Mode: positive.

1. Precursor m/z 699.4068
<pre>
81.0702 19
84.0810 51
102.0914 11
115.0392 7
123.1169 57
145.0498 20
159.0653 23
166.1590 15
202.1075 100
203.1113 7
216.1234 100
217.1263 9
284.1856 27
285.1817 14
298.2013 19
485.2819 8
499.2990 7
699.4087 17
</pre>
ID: Low-mass fragments fit 166.1590 C11H20N+, 123.1169 C9H15+, 115.0392 C5H7O3+, 84.0810 C5H10N+, 81.0702 C6H9+. Formula: undetermined. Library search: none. Retention 2.0 min.

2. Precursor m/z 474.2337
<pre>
81.0701 16 C6H9+
84.0809 18 C5H10N+
99.0441 8 C5H7O2+
102.0914 20 C5H12NO+
115.0389 6 C5H7O3+
123.1169 65 C9H15+
159.0657 30 C7H11O4+
203.0549 24 C8H11O6+
216.1235 79 C10H18NO4+
217.1268 9
260.1124 100 C11H18NO6+
261.1165 14
286.1281 6 C13H20NO6+
320.0580 4
474.2301 41 C22H36NO10+ (precursor)
</pre>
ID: Ion formula probably C22H36NO10+. Confidence 0.70. Retention 2.0 min.

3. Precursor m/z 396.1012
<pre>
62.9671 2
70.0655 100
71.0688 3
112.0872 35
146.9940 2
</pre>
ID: Low-mass fragments fit 70.0655 C4H8N+. Candidate ion formulas, none certain: C20H18N3O4S+ (score 0.33, explains 79%). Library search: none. Retention 2.0 min.

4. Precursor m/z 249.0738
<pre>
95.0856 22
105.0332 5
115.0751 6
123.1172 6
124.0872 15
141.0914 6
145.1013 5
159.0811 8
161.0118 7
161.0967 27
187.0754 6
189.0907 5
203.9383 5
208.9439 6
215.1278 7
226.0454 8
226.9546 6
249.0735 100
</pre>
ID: Low-mass fragments fit 95.0856 C7H11+. Formula: undetermined. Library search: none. Retention 2.0 min.

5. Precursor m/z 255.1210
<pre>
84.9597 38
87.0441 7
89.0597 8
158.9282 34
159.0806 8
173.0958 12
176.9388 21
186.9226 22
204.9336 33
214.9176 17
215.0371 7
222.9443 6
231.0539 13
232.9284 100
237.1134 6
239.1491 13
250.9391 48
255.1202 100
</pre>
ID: Reads as inorganic or metal-containing ion. Confidence 0.80. Retention 2.0 min.

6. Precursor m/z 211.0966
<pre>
56.9654 3
81.0703 3
88.9528 3
93.0700 3
95.0494 3
99.0442 4
105.0336 62 C7H5O+
105.0703 2
106.0368 4
107.0856 2
119.0858 1
133.1014 1
149.0599 100 C9H9O2+ (loss of C2H6O2)
150.0634 10
152.0068 2
168.0769 6
193.1223 3
211.0952 3 C11H15O4+ (precursor)
</pre>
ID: Tentatively 2-(2-Hydroxyethoxy)ethyl benzoate, O=C(OCCOCCO)c1ccccc1 (C11H14O4, [M+H]+). Confidence 0.61. Retention 2.1 min.
Structure candidates for C11H14O4 [M+H]+, most likely first: 2-(2-Hydroxyethoxy)ethyl benzoate, O=C(OCCOCCO)c1ccccc1 (61%); none of these (39%)

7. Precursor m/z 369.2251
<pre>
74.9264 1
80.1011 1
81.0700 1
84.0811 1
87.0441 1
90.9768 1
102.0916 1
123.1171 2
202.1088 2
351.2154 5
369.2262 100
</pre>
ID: Losses from the precursor: H2O to 351.2154. Low-mass fragments fit 123.1171 C9H15+, 87.0441 C4H7O2+, 84.0811 C5H10N+, 81.0700 C6H9+. Formula: undetermined. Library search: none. Retention 2.1 min.

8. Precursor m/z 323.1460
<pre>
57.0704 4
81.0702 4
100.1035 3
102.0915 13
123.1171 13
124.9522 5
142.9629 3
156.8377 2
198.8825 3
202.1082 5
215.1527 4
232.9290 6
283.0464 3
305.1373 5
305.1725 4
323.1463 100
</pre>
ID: Low-mass fragments fit 123.1171 C9H15+, 81.0702 C6H9+, 57.0704 C4H9+. Formula: undetermined. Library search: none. Retention 2.1 min.

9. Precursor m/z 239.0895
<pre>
59.0497 11 C3H7O+
73.0287 2 C3H5O2+
87.0442 4 C4H7O2+
89.0598 11 C4H9O2+
95.0493 1 C6H7O+
95.0857 1 C7H11+
105.0336 19 C7H5O+
106.0367 1
133.0859 4 C6H13O3+
149.0599 2 C9H9O2+ (loss of CH7NaO3)
153.0908 1 C9H13O2+ (loss of CH3NaO3)
163.0754 16 C10H11O2+ (loss of H5NaO3)
164.0785 2
179.1072 1
195.1226 3
217.0748 2
221.1181 1
239.0892 100 C10H16NaO5+ (precursor)
</pre>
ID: Tentatively Lactone G (AA-DEG), O=C1CCCCC(=O)OCCOCCO1 (C10H16O5, [M+Na]+). Another ion of the same compound would help confirm this. Confidence 0.58. Retention 2.1 min.

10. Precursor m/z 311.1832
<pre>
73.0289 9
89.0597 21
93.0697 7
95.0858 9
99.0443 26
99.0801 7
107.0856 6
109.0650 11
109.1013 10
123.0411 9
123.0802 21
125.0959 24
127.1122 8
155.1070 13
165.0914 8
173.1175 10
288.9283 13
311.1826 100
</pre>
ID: Low-mass fragments fit 127.1122 C8H15O+, 109.1013 C8H13+, 107.0856 C8H11+, 95.0858 C7H11+, 93.0697 C7H9+, 89.0597 C4H9O2+, 73.0289 C3H5O2+. Formula: undetermined. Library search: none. Retention 2.1 min.

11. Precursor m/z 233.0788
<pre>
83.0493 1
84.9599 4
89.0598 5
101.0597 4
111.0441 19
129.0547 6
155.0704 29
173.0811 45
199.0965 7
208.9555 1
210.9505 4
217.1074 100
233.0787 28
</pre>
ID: Reads as inorganic or metal-containing ion. A better scan would help confirm this. Confidence 0.78. Retention 2.1 min.

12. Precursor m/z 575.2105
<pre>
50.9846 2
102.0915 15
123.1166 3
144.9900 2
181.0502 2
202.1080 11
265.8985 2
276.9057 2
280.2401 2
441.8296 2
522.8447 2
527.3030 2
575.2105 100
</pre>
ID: Composition C27H36NaO12+; not identified further. Another ion of the same compound would help confirm this. Retention 2.1 min.

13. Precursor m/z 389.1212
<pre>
59.0608 2
74.0966 8
81.0702 2
99.0437 2
107.0854 2
143.1071 2
163.0748 2
177.0159 2
192.0394 100 C8H9NaO4+•
193.0434 9
210.0508 2
226.8604 2
284.8506 2
291.1944 3
309.2045 2
358.1056 2
360.9826 2
389.1211 67 C18H22NaO8+ (precursor)
</pre>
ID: Ion C18H22NaO8+, likely [M+Na]+ of C18H22O8; structure open. Confidence 0.89. Retention 2.1 min.

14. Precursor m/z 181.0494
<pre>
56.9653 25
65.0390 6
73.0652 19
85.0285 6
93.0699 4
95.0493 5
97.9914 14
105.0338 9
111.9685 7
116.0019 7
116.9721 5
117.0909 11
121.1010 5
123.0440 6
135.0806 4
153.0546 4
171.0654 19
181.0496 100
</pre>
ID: Composition C9H9O4+; not identified further. Possibly formed in the source. Retention 2.1 min.

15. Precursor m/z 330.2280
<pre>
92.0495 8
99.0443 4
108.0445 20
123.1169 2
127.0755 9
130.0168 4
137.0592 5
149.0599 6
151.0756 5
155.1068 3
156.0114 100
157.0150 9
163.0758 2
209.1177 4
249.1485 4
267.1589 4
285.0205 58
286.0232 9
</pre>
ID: Ion formula probably C17H32NO5+. A better scan would help confirm this. Much of the strong signal is not assigned to this ion. Retention 2.1 min.

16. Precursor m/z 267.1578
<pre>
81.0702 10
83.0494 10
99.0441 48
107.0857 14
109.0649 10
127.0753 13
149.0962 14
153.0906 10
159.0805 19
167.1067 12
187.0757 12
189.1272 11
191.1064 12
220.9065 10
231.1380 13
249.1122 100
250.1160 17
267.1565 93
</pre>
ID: Ion formula probably C13H24NaO4+. A better scan would help confirm this. Retention 2.1 min.

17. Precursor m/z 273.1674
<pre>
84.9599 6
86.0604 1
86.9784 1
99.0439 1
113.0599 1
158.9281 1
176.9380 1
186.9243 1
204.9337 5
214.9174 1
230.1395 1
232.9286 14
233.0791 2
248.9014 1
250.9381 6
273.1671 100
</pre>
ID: Reads as inorganic or metal-containing ion. Confidence 0.80. Retention 2.1 min.

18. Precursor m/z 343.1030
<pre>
59.0609 3
69.0339 4
81.0336 7 C5H5O+
81.0701 3
85.0286 4 C4H5O2+
99.0440 3
105.0335 34 C7H5O+
109.0284 3
123.1169 7 C9H15+
130.1227 16
140.0464 5
155.0705 5 C8H11O3+
163.0754 56 C10H11O2+
164.0790 6
181.0496 100 C9H9O4+
182.0530 9
199.0604 3
325.0912 9 C15H17O8+ (loss of H2O)
</pre>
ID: [M+H-H2O]+ of C15H20O10; a weak lead is COc1cc(C(=O)OCC2OC(O)C(O)C(O)C2O)cc(OC)c1O or something close to it. Likely class: Tannins. Confidence 0.54. Retention 2.1 min.
Structure candidates, most likely first: COc1cc(C(=O)OCC2OC(O)C(O)C(O)C2O)cc(OC)c1O as [M+H-H2O]+ (54%); Benzoic acid + 1O, 2MeO, O-Hex, COc1cc(C(=O)OC2OC(CO)C(O)C(O)C2O)cc(OC)c1O as [M+H-H2O]+ (9%); COc1cc2cc(OC)c1OC1OC(COC2=O)C(O)C(O)C1O as [M+H]+ (3%); none of these (34%)

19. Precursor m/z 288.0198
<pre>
65.0389 2
68.0499 4 C4H6N+
90.9768 3
92.0495 20 C6H6N+
93.0529 2
108.0445 38 C6H6NO+
109.0479 3
110.0601 4
132.0138 4
156.0115 100 C6H6NO2S+
157.0152 9
158.0069 19
159.0104 1
288.0204 3 C10H11ClN3O3S+ (precursor)
</pre>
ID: Tentatively Cc1onc(NS(=O)(=O)c2ccc(N)cc2)c1Cl (C10H10ClN3O3S, [M+H]+). Confidence 0.67. Retention 2.1 min.
Structure candidates for C10H10ClN3O3S [M+H]+, most likely first: Cc1onc(NS(=O)(=O)c2ccc(N)cc2)c1Cl (67%); none of these (33%)

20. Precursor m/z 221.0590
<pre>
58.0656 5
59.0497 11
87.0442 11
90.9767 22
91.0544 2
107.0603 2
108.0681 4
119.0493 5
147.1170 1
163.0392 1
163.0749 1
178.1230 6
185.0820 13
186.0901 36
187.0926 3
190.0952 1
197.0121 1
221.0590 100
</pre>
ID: Ion C10H10ClN4+, likely [M+H]+ of C10H9ClN4; structure open. Retention 2.2 min.

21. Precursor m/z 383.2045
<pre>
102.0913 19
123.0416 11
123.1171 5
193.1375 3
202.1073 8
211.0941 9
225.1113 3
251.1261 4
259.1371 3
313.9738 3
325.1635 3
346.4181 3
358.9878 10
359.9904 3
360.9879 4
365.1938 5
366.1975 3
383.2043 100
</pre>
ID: Losses from the precursor: H2O to 365.1938. Low-mass fragments fit 123.1171 C9H15+. Formula: undetermined. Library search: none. Retention 2.2 min.

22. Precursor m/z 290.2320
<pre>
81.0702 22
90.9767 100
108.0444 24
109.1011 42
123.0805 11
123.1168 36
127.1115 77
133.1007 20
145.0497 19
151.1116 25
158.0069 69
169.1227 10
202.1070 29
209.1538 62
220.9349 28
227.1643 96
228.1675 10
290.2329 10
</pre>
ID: Low-mass fragments fit 81.0702 C6H9+. Formula: undetermined. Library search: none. Retention 2.2 min.

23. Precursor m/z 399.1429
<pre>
57.0707 4 C4H9+
71.0858 23 C5H11+
73.0286 7 C3H5O2+
85.1006 8 C6H13+
101.0598 11 C5H9O2+
105.1011 5
111.0442 19 C6H7O2+
123.1170 4 C9H15+
126.1369 6
129.0543 9 C6H9O3+
131.0020 5
147.0649 7 C6H11O4+
150.8490 5
177.8463 5
202.0600 12 C10H11NaO3+•
212.9098 5
399.1439 100 C20H24NaO7+ (precursor)
</pre>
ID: Ion formula probably C20H24NaO7+. Confidence 0.51. Retention 2.2 min.

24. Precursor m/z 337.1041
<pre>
73.0283 1 C3H5O2+
87.0435 1 C4H7O2+
89.0599 5
90.9764 1
95.0857 1 C7H11+
101.0598 1 C5H9O2+
102.0911 1
123.1169 1
125.9386 1
125.9656 1
133.0858 3
181.0490 1 C9H9O4+
202.1065 1
231.0784 1 C15H12NaO+
234.2188 1
267.0866 1
297.0974 1
337.1039 100 C18H18NaO5+ (precursor)
</pre>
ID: [M+Na]+ of C18H18O5, probably Diethylene glycol dibenzoate, O=C(OCCOCCOC(=O)c1ccccc1)c1ccccc1. Another ion of the same compound would help confirm this. Confidence 0.78. Retention 2.2 min.

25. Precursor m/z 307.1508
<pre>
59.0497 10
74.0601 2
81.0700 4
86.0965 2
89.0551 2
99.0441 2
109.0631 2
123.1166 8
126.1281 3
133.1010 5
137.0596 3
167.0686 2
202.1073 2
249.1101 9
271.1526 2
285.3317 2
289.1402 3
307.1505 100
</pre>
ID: Losses from the precursor: H2O to 289.1402. Low-mass fragments fit 133.1010 C10H13+, 123.1166 C9H15+, 86.0965 C5H12N+, 81.0700 C6H9+, 74.0601 C3H8NO+, 59.0497 C3H7O+. Formula: undetermined. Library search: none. Retention 2.2 min.

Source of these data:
MS platform: Q Exactive
Run type: blank
Method: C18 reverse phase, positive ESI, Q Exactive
Keywords: SEED, untargeted metabolomics, fecal
